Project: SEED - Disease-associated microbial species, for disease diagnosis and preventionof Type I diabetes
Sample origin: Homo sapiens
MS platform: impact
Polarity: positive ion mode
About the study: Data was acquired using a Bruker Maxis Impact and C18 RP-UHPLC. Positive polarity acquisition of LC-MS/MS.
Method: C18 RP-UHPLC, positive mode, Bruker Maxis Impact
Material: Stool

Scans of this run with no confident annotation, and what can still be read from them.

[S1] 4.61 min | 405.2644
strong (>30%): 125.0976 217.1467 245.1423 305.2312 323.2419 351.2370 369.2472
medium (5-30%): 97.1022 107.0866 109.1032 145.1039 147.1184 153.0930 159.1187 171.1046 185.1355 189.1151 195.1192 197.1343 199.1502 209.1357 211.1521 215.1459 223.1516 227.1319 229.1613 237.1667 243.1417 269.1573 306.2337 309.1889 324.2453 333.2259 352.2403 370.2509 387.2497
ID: Ion C24H37O5+, likely [M+H]+ of C24H36O5; structure open.

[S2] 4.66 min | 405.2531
strong (>30%): 97.1024 [C7H13+] 125.0974 [C8H13O+] 171.1040 189.1146 [C9H17O4+] 217.1463 [C11H21O4+] 227.1307 [C12H19O4+] 245.1413 [C12H21O5+] 387.2418 [C20H35O7+ (H2O lost)]
medium (5-30%): 79.0559 [C6H7+] 81.0715 [C6H9+] 83.0868 [C6H11+] 107.0872 [C8H11+] 126.1007 135.0826 [C9H11O+] 143.1076 [C8H15O2+] 153.0929 [C9H13O2+] 190.1188 218.1487 228.1353 246.1456 369.2321 [C20H33O6+ (2 H2O lost)] 388.2476
weak (<5%): 69.0709 93.0713 95.0867 98.1057 123.0835 149.0616 [C9H9O2+] 172.1075 199.1345 237.0803 277.1833 295.1938 351.2379 370.2369 403.2275
ID: Best ion formula, uncertain: C20H37O8+.

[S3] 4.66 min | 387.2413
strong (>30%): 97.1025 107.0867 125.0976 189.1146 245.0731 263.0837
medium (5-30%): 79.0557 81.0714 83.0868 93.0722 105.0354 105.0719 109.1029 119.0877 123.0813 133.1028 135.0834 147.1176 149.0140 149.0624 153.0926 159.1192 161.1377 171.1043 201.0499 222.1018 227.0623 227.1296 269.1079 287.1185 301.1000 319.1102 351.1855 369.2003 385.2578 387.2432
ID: Best ion formula, uncertain: C20H35O7+. A better scan would help confirm this.

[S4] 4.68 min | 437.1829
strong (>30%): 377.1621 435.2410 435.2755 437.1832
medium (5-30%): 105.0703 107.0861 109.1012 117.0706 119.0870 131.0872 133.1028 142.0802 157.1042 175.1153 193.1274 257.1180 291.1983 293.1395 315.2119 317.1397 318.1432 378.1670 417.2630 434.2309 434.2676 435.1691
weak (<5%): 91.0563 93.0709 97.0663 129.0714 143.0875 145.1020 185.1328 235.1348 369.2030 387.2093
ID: Best ion formula, uncertain: C20H30NaO9+.

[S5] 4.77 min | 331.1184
strong (>30%): 331.1194 [C18H19O6+ precursor]
medium (5-30%): 91.0548 [C7H7+] 93.0702 [C7H9+] 95.0863 [C7H11+] 97.0667 [C6H9O+] 105.0341 [C7H5O+] 105.0696 [C8H9+] 107.0874 [C8H11+] 109.1020 [C8H13+] 119.0867 [C9H11+] 121.1027 [C9H13+] 123.0822 [C8H11O+] 125.0611 [C7H9O2+] 133.1024 [C10H13+] 135.0806 [C9H11O+] 141.0930 [C8H13O2+] 147.1190 [C11H15+] 149.0611 [C9H9O2+] 149.0970 [C10H13O+] 155.1095 167.1066 [C10H15O2+] 245.0729
weak (<5%): 117.0690 [C9H9+] 123.1181 131.0848 [C10H11+] 145.1044 153.0970 163.1451 197.0150 209.0620 [C14H9O2+] 231.1806 249.1893 251.0937 [C13H15O5+ (C5H4O lost)] 263.0785 291.1070 314.1730
ID: Ion C18H19O6+, likely [M+H]+ of C18H18O6; structure open. A better scan would help confirm this.
Possible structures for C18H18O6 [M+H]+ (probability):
  O=C(OCCOOCCOC(=O)c1ccccc1)c1ccccc1 (in silico) 0.08
  O=C(OCCOCCOC(=O)c1ccccc1O)c1ccccc1 (in silico) 0.03
  none of these 0.89

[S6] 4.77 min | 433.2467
strong (>30%): 125.0973 [C8H13O+] 171.1035 [C9H15O3+] 189.1141 [C9H17O4+] 227.1300 [C12H19O4+] 245.1411 [C12H21O5+]
medium (5-30%): 83.0863 [C6H11+] 97.1024 [C7H13+] 107.0859 [C8H11+] 126.1008 135.0823 [C9H11O+] 143.1077 [C8H15O2+] 153.0930 [C9H13O2+] 175.1132 [C12H15O+] 190.1169 228.1334 235.1354 [C14H19O3+] 246.1446 377.1611 397.2260 [C21H33O7+ (2 H2O lost)] 415.2372 [C21H35O8+ (H2O lost)] 431.2898
weak (<5%): 79.0560 81.0712 98.1060 109.1020 117.0713 119.0865 131.0860 133.1022 147.1173 149.0618 157.1015 172.1059 213.1651 398.2334 416.2420
ID: Best ion formula, uncertain: C21H37O9+.

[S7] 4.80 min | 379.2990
strong (>30%): 147.0820 [C10H11O+] 163.0759 [C10H11O2+] 175.0771 [C11H11O2+] 175.1127 [C12H15O+] 245.1925 [C17H25O+] 273.1869 344.2618 [C22H34NO2+ (H2O + NH3 lost)] 361.2885 [C22H37N2O2+ (H2O lost)]
medium (5-30%): 81.0707 [C6H9+] 109.1024 [C8H13+] 119.0856 [C9H11+] 123.1191 129.0709 [C10H9+] 131.0868 [C10H11+] 135.0824 [C9H11O+] 149.0974 [C10H13O+] 151.0773 [C9H11O2+] 157.1030 [C12H13+] 161.0976 [C11H13O+] 165.0926 [C10H13O2+] 171.1169 [C13H15+] 185.0984 [C13H13O+] 189.0924 [C12H13O2+] 199.1137 [C14H15O+] 203.1087 [C13H15O2+] 206.1212 227.1831 246.1943 255.1767 290.2139 [C18H28NO2+ (C4H11NO lost)] 341.2518 345.2654 362.2858 377.1968 377.2346 379.2977 [C22H39N2O3+ precursor]
ID: Best ion formula, uncertain: C22H39N2O3+.

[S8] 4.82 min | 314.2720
strong (>30%): 142.1604 [C9H20N+] 154.1242 [C9H16NO+] 172.1351 [C9H18NO2+] 209.0617 296.2610 [C18H34NO2+ (H2O lost)]
medium (5-30%): 95.0863 [C7H11+] 109.1024 [C8H13+] 119.0867 [C9H11+] 149.0606 153.0707 155.1272 173.1384 253.0887 278.2502 [C18H32NO+ (2 H2O lost)] 297.2650 314.2734
weak (<5%): 81.0711 83.0854 93.0701 105.0341 107.0863 123.1178 125.0971 126.1282 133.1025 135.1180 136.1129 137.0974 [C9H13O+] 143.1630 168.1745 181.0672 182.1557 210.0644 250.2561 251.2407 279.2529
ID: Best ion formula, uncertain: C18H36NO3+. A better scan would help confirm this.

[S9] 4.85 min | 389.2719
strong (>30%): 243.1402 [C16H19O2+] 335.2400 [C24H31O+ (3 H2O lost)] 353.2504 [C24H33O2+ (2 H2O lost)]
medium (5-30%): 95.0863 [C7H11+] 105.0704 [C8H9+] 119.0869 [C9H11+] 131.0870 [C10H11+] 133.1022 [C10H13+] 143.0866 [C11H11+] 145.1023 [C11H13+] 147.1180 [C11H15+] 157.1024 [C12H13+] 159.1184 [C12H15+] 169.1022 [C13H13+] 171.1185 [C13H15+] 175.1137 [C12H15O+] 183.1175 [C14H15+] 185.1348 [C14H17+] 197.1342 [C15H17+] 199.1498 [C15H19+] 209.1342 [C16H17+] 211.1506 [C16H19+] 215.1449 [C15H19O+] 225.1299 225.1659 [C17H21+] 227.1441 [C16H19O+] 235.1508 245.1559 [C16H21O2+] 253.1608 271.1701 [C18H23O2+] 307.2443 [C23H31+ (CH6O4 lost)] 311.2036 [C21H27O2+ (C3H10O2 lost)] 317.2303 [C24H29+ (H8O4 lost)] 336.2430 354.2542 371.2609 [C24H35O3+ (H2O lost)]
ID: [M+H-H2O]+ of C24H38O5, probably 7-Ketodeoxycholic acid, CC(CCC(=O)O)C1CCC2C3C(=O)CC4CC(O)CCC4(C)C3CC(O)C12C.
Possible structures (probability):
  7-Ketodeoxycholic acid, CC(CCC(=O)O)C1CCC2C3C(=O)CC4CC(O)CCC4(C)C3CC(O)C12C as [M+H-H2O]+ 0.74
  9(11),(5beta)-Cholenic acid-3alpha-ol-12-one, CC(CCC(=O)O)C1CCC2C3CCC4CC(O)CCC4(C)C3=CC(=O)C12C as [M+H]+ 0.04
  none of these 0.22

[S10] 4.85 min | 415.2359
strong (>30%): 97.1021 [C7H13+] 107.0862 [C8H11+] 125.0972 [C8H13O+] 171.1030 [C9H15O3+] 189.1133 [C9H17O4+] 227.1302 [C12H19O4+] 415.2370 [C21H35O8+ precursor]
medium (5-30%): 83.0866 [C6H11+] 93.0703 [C7H9+] 105.0722 109.1006 [C8H13+] 118.0853 126.1022 128.1456 131.0856 [C10H11+] 133.1024 [C10H13+] 135.0815 [C9H11O+] 143.0880 143.1089 [C8H15O2+] 145.0987 153.0922 [C9H13O2+] 175.1125 [C12H15O+] 216.1052 228.1303 230.1208 245.1444 253.1977 [C19H25+] 261.1078 271.2073 [C19H27O+] 353.2526 372.2939 396.3307 412.3224 413.2108 413.2538 413.2904
ID: Best ion formula, uncertain: C21H35O8+.

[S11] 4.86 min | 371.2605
strong (>30%): 147.1182 [C11H15+] 197.1337 [C15H17+] 199.1487 [C15H19+] 243.1408 [C16H19O2+] 307.2452 [C23H31+ (CH2O2 + H2O lost)] 335.2388 [C24H31O+ (2 H2O lost)] 353.2505 [C24H33O2+ (H2O lost)] 369.2442 371.2620 [C24H35O3+ precursor]
medium (5-30%): 95.0880 107.0854 [C8H11+] 109.0659 [C7H9O+] 119.0863 [C9H11+] 123.0816 [C8H11O+] 131.0872 [C10H11+] 133.1019 [C10H13+] 145.1014 [C11H13+] 155.0887 157.1022 [C12H13+] 159.1188 [C12H15+] 163.1132 [C11H15O+] 171.1184 [C13H15+] 173.1346 [C13H17+] 183.1168 [C14H15+] 185.1331 [C14H17+] 209.1324 [C16H17+] 211.1496 [C16H19+] 213.1655 [C16H21+] 227.1441 [C16H19O+] 241.1577 [C17H21O+] 244.1449 253.1951 [C19H25+] 257.1568 [C17H21O2+] 311.1972 351.2340 354.2536
ID: Ion C24H35O3+, likely [M+H-2H2O]+ of C24H38O5; structure open. Likely class: Steroids and steroid derivatives.
Possible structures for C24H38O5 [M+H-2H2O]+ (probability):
  CC(CCC(=O)O)C1CCC2C3C(=CC(O)C12C)C1(C)CCC(O)CC1CC3O 0.20
  none of these 0.80

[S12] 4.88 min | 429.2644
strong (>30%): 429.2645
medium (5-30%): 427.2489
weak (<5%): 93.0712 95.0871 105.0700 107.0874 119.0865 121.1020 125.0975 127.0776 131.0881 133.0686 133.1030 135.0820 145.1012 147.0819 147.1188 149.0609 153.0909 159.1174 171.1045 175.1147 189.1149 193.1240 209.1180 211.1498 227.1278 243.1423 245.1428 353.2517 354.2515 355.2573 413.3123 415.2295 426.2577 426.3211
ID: The ion is C24H38NaO5+. A better scan would help confirm this.

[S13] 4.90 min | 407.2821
strong (>30%): 197.1345 [C15H17+] 199.1496 [C15H19+] 213.1653 [C16H21+] 243.1398 307.2450 335.2386 [C24H31O+ (H8O4 lost)] 353.2498 [C24H33O2+ (3 H2O lost)] 354.2546
medium (5-30%): 107.0861 [C8H11+] 109.1025 [C8H13+] 119.0864 [C9H11+] 121.1009 [C9H13+] 143.0867 [C11H11+] 145.1022 [C11H13+] 147.1181 [C11H15+] 157.1024 [C12H13+] 159.1193 161.1336 [C12H17+] 163.1133 [C11H15O+] 171.1169 [C13H15+] 185.1334 [C14H17+] 209.1344 [C16H17+] 211.1486 [C16H19+] 225.1660 227.1447 231.1744 [C16H23O+] 244.1431 245.1559 [C16H21O2+] 285.1871 308.2465 325.2552 [C23H33O+ (CH6O4 lost)] 336.2425 351.2339 369.2456 371.2609 [C24H35O3+ (2 H2O lost)] 405.2288
ID: Tentatively 3-alpha-7-beta-12-keto, CC(CCC(=O)O)C1CCC2C3C(O)CC4CC(O)CCC4(C)C3CC(=O)C12C (C24H38O5, [M+H]+). A better scan would help confirm this.
Possible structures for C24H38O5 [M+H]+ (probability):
  3-alpha-7-beta-12-keto, CC(CCC(=O)O)C1CCC2C3C(O)CC4CC(O)CCC4(C)C3CC(=O)C12C 0.57
  CC(CCC(=O)O)C1CC(=O)C2C3CCC4CC(O)CCC4(C)C3CC(O)C12C 0.04
  none of these 0.39

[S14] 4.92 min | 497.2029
strong (>30%): 261.1122 377.1597 437.1812 495.2654 497.2026 [C22H34NaO11+ precursor]
medium (5-30%): 105.0725 107.0882 125.0965 [C8H13O+] 131.0695 [C6H11O3+] 131.0865 [C10H11+] 133.1015 [C10H13+] 135.0821 [C9H11O+] 139.0775 [C8H11O2+] 145.1008 147.1165 149.0977 [C10H13O+] 157.1025 [C12H13+] 158.1174 159.1187 [C12H15+] 163.1136 [C11H15O+] 167.1095 173.0957 175.1125 [C12H15O+] 235.1320 236.1340 262.1141 317.1390 [C16H22NaO5+] 324.2574 378.1621 438.1894 480.3700 494.2977 494.3475 495.3047 495.3324 495.3837
ID: Ion C22H34NaO11+, likely [M+Na]+ of C22H34O11; structure open. A better scan would help confirm this.

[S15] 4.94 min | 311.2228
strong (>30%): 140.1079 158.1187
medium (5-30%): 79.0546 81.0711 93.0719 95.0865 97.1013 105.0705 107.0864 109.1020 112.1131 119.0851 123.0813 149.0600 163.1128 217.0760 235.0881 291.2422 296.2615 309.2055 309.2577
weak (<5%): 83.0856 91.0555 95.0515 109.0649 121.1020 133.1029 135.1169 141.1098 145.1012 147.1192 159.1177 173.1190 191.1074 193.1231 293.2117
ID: The ion is C18H31O4+. A better scan would help confirm this. Much of the strong signal is not assigned to this ion.

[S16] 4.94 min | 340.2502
strong (>30%): 150.1285 [C10H16N+]
medium (5-30%): 81.0695 [C6H9+] 93.0722 94.0657 [C6H8N+] 95.0739 98.0622 105.0337 [C7H5O+] 105.0698 [C8H9+] 107.0861 [C8H11+] 108.0817 [C7H10N+] 109.1009 [C8H13+] 119.0845 [C9H11+] 121.0882 133.1006 [C10H13+] 135.1085 137.0970 [C9H13O+] 149.0603 [C9H9O2+] 151.1341 168.1386 [C10H18NO+] 247.0868 322.2408 [C19H32NO3+ (H2O lost)] 338.1107 338.2545 338.2972
weak (<5%): 91.0558 [C7H7+] 99.0448 [C5H7O2+] 123.0812 [C8H11O+] 123.1169 [C9H15+] 148.1117 [C10H14N+] 151.0746 [C9H11O2+] 157.0850 [C8H13O3+] 163.0732 165.0932 [C10H13O2+] 170.1926 [C11H24N+] 181.0827 229.0801
ID: Best ion formula, uncertain: C19H34NO4+.
